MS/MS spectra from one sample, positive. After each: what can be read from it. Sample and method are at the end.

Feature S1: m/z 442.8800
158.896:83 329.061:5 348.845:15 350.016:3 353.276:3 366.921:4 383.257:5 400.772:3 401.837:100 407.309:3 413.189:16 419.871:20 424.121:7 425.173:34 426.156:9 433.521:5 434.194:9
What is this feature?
Reads as inorganic or metal-containing ion. This scan alone may not settle the call. (p = 0.78). RT = 370 s

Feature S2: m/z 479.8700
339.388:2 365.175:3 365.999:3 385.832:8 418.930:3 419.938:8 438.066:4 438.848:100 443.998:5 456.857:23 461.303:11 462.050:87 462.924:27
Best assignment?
Reads as inorganic or metal-containing ion. (p = 0.80). RT = 373 s

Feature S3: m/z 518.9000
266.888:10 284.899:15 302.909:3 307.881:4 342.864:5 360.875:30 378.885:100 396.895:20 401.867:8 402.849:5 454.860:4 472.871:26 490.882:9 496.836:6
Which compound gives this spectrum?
Reads as inorganic or metal-containing ion. (p = 0.80). RT = 375 s

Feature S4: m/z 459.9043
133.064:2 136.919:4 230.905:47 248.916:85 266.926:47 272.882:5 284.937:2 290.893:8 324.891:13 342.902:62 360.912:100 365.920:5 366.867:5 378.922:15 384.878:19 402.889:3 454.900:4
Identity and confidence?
Reads as inorganic or metal-containing ion. (p = 0.80). RT = 376 s

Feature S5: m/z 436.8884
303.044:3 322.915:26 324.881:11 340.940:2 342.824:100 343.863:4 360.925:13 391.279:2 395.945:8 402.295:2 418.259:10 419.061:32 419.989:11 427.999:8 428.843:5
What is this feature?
Reads as inorganic or metal-containing ion. This scan alone may not settle the call. (p = 0.78). RT = 381 s

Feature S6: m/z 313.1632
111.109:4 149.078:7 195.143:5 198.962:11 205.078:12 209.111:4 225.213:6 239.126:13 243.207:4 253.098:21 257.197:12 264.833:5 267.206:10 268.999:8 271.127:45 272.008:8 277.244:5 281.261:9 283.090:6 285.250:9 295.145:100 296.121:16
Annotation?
Tentative composition C16H25O6+. This scan alone may not settle the call. Some main peaks are unassigned, so the spectrum may be mixed. RT = 382 s

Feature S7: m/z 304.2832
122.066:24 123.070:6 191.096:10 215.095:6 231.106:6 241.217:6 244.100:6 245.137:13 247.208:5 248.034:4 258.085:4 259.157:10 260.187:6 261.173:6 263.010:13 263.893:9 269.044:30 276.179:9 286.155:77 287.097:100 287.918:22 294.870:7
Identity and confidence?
The ion is C17H38NO3+. This scan alone may not settle the call. Some main peaks are unassigned, so the spectrum may be mixed. RT = 384 s

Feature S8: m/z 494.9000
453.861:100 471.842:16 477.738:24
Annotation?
Reads as inorganic or metal-containing ion. This scan alone may not settle the call. (p = 0.78). RT = 387 s

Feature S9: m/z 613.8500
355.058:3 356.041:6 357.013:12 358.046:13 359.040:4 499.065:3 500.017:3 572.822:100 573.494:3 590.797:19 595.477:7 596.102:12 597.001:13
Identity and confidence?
Reads as inorganic or metal-containing ion. (p = 0.80). RT = 390 s

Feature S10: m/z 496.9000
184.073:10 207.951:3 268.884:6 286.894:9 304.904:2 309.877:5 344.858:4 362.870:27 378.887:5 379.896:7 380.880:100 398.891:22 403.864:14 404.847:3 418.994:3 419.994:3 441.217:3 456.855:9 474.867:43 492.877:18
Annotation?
Reads as inorganic or metal-containing ion. (p = 0.80). RT = 391 s

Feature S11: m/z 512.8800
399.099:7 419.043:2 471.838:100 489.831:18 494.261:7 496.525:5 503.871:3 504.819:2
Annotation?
Reads as inorganic or metal-containing ion. (p = 0.80). RT = 399 s

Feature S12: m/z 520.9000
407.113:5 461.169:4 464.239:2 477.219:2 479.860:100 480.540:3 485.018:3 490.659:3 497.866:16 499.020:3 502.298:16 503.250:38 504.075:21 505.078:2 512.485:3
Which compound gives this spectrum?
Reads as inorganic or metal-containing ion. This scan alone may not settle the call. (p = 0.78). RT = 404 s

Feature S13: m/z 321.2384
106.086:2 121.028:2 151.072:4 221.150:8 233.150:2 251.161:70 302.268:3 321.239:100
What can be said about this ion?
Tentative composition C18H34NaO3+. This scan alone may not settle the call. (p = 0.67). RT = 405 s.
Annotated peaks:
321.239 precursor
251.161 C13H24NaO3+ (loss of C5H10)
221.150 C12H22NaO2+ (loss of C6H12O)
151.072 C7H12NaO2+ (loss of C11H22O)

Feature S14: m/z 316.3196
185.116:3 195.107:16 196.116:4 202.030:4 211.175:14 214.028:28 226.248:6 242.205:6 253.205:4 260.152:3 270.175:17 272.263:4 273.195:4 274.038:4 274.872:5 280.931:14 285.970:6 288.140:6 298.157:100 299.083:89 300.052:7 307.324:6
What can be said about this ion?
Tentative composition C19H42NO2+. Some main peaks are unassigned, so the spectrum may be mixed. RT = 408 s

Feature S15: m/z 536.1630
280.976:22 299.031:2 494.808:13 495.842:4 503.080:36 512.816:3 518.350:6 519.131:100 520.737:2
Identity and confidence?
Reads as siloxane background ion. This scan alone may not settle the call. (p = 0.93). RT = 410 s

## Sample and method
Species: Homo sapiens
Acquired on: LTQ Orbitrap Velos
Preparation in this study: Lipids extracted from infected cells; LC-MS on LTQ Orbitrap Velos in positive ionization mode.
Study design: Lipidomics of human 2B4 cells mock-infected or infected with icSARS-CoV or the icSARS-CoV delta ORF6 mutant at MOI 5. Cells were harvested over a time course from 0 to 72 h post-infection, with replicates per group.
This injection: time: 72 h post-infection; treatment: mock infection; dose: MOI 5; strain: 2B4; material: cells; method: lipidomics, positive ionization, LTQ Orbitrap Velos
Dataset: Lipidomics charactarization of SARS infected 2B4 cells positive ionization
